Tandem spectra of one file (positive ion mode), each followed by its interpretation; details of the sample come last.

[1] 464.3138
98.986 <5>
155.012 <6>
292.233 <5>
292.300 <100> = C20H38N+
293.303 <22>
310.313 <33>
311.314 <11>
351.185 <6>
369.193 <7>
390.277 <8> = C20H41NO4P+
446.308 <9>
464.316 <15> = C23H47NO6P+ precursor
Call: Ion C23H47NO6P+, likely [M+H]+ of C23H46NO6P; structure open. Likely class: Glycerophospholipids. This scan alone may not settle the call. Estimated probability 0.92. Observed at 6.8 min.
Ranked candidates for C23H46NO6P [M+H]+: CCCCCC=CCC=CCCCCCCCCNCCOP(=O)(O)OCC(O)CO (in silico): 0.12; other: 0.88

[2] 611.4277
136.076 <15>
154.088 <4>
172.098 <5>
234.049 <7>
290.077 <4>
317.209 <100> = C18H30NaO3+
318.214 <23>
556.345 <11>
557.344 <4>
Call: Best ion formula, uncertain: C36H60NaO6+. This ion alone may not settle the call. Estimated probability 0.57. Observed at 6.8 min.

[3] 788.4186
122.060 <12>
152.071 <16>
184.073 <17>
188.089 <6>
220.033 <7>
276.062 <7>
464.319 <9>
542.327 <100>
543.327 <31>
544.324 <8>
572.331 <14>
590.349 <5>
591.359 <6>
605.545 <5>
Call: By mass alone: 152.071 C8H10NO2+, 122.060 C7H8NO+. Formula: undetermined. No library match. Observed at 6.4 min.

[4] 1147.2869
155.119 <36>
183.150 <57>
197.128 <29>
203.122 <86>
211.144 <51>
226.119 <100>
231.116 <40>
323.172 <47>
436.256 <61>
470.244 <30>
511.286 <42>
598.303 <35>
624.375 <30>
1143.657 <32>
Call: By mass alone: 155.119 C8H15N2O+. Formula: undetermined. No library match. Observed at 5.3 min.

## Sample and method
Species: Homo sapiens
Mass spectrometer: maXis
Study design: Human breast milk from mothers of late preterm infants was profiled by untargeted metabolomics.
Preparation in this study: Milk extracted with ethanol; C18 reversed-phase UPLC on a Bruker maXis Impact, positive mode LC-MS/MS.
Run details: extract: ethanol; method: C18 RP-UPLC, positive mode, Bruker maXis Impact; material: breast milk; clinical group: healthy
